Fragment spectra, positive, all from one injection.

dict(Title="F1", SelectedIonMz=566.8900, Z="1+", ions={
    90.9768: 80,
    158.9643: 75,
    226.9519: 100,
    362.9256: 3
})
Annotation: Reads as inorganic or metal-containing ion. Estimated probability 0.80. Retention time: 705 s.

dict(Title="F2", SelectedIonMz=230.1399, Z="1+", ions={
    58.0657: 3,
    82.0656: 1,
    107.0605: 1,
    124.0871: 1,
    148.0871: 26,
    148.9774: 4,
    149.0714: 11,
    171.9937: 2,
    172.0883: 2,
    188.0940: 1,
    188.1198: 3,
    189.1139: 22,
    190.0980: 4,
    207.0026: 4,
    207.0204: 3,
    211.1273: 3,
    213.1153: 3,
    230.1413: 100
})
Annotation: Tentative composition C12H16N5+. Estimated probability 0.56. Retention time: 706 s.
Peak formulas, by exact mass: 58.0657 = C3H8N+ | 107.0605 = C6H7N2+ | 124.0871 = C6H10N3+ | 148.0871 = C8H10N3+ (C4H6N2 lost) | 188.0940 = C9H10N5+ (C3H6 lost) | 189.1139 = C10H13N4+ (C2H3N lost) | 230.1413 = C12H16N5+ precursor

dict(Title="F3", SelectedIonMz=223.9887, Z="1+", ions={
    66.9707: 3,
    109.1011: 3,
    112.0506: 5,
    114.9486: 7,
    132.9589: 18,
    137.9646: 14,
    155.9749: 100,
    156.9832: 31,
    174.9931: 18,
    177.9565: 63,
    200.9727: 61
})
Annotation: Reads as inorganic or metal-containing ion. Estimated probability 0.80. Retention time: 703 s.

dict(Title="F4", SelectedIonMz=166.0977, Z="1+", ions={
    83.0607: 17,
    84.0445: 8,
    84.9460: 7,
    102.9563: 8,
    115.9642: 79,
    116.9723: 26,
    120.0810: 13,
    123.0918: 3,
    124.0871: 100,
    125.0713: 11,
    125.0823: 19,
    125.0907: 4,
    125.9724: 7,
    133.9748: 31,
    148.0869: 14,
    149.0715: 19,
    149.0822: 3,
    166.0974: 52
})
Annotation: Ion formula C8H12N3O+; adduct and structure open. This scan alone may not settle the call. Retention time: 703 s.

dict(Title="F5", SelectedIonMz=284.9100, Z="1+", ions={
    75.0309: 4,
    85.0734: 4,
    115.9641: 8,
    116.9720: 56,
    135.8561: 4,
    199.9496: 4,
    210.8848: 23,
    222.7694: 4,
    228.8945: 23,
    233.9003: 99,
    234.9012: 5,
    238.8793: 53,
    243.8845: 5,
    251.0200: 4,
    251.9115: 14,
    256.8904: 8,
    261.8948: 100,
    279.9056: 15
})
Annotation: Reads as inorganic or metal-containing ion. Estimated probability 0.80. Retention time: 674 s.

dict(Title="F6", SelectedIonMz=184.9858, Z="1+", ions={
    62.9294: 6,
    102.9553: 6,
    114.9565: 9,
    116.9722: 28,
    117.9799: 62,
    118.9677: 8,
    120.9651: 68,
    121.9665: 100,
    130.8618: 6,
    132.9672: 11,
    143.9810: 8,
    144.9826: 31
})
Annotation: Reads as inorganic or metal-containing ion. Estimated probability 0.80. Retention time: 672 s.

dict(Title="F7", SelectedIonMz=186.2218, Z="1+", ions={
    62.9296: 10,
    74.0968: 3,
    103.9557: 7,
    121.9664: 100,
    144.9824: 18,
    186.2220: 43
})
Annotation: Tentative composition C12H28N+. Much of the strong signal is not assigned to this ion. Retention time: 705 s.

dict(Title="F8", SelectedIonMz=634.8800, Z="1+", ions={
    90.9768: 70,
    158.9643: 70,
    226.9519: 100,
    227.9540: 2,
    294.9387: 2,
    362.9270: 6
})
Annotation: Reads as inorganic or metal-containing ion. Estimated probability 0.80. Retention time: 706 s.

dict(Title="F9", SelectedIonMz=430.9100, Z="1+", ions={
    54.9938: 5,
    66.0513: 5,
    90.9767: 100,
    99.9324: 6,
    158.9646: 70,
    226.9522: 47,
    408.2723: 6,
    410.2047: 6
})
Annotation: Reads as inorganic or metal-containing ion. Estimated probability 0.80. Retention time: 701 s.

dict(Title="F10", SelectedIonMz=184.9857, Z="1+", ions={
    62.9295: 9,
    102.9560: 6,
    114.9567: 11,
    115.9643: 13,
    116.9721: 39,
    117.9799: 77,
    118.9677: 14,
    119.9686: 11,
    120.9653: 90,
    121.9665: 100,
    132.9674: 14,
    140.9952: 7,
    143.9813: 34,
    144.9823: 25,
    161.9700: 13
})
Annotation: Reads as inorganic or metal-containing ion. Estimated probability 0.80. Retention time: 641 s.

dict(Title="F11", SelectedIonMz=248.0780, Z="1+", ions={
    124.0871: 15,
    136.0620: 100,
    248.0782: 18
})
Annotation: Likely formula C10H9N5O3 ([M+H]+, ion C10H10N5O3+). This scan alone may not settle the call. Estimated probability 0.77. Retention time: 704 s.
Peak formulas, by exact mass: 136.0620 = C5H6N5+ | 248.0782 = C10H10N5O3+ precursor

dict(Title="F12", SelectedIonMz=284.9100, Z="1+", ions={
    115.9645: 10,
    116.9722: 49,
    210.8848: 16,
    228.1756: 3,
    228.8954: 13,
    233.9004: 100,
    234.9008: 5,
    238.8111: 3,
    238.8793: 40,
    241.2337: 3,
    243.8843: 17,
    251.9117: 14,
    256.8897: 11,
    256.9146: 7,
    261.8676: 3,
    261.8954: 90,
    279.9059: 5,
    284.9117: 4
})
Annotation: Reads as inorganic or metal-containing ion. Estimated probability 0.80. Retention time: 644 s.

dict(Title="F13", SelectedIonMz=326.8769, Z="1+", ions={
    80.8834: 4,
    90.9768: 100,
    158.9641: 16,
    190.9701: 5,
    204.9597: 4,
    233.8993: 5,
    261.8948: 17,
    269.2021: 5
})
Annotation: Reads as inorganic or metal-containing ion. Estimated probability 0.80. Retention time: 702 s.

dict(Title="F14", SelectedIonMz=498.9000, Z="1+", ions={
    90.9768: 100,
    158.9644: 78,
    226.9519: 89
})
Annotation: Probably not a sample metabolite as such: salt cluster ion, C7H3O10F6Na6+. Estimated probability 0.96. Retention time: 707 s.

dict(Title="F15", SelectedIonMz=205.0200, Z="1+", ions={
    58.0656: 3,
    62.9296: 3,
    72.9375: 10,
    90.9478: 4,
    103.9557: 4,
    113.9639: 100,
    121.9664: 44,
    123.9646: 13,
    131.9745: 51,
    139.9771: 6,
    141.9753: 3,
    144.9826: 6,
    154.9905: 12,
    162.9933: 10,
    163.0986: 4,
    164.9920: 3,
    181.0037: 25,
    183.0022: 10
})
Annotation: Reads as inorganic or metal-containing ion. This scan alone may not settle the call. Estimated probability 0.78. Retention time: 705 s.

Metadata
Organism: Mus musculus
Instrument: Q Exactive
Method: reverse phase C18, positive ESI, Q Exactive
Extract: methanol-water (1:1)
Data set: ABX 3D Mouse Plates 1-16
